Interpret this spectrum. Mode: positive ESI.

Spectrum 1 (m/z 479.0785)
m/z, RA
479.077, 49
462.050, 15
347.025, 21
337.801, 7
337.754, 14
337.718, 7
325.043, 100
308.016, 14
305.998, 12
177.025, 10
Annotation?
Candidate ion formulas, none certain: C17H23N2O10S2+ (score 0.55, explains 55%). Assuming C17H23N2O10S2+: fragment formulas: 462.050 C17H20NO10S2+, 347.025 C13H15O7S2+. Elutes at 1.8 min.

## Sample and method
Source: Squamellaria kajewskii
Acquired on: Orbitrap Fusion
Study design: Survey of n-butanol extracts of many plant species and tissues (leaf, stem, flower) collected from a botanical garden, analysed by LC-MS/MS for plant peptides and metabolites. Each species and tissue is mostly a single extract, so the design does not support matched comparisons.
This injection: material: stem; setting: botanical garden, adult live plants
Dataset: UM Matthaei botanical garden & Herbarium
Tags: Plant peptides
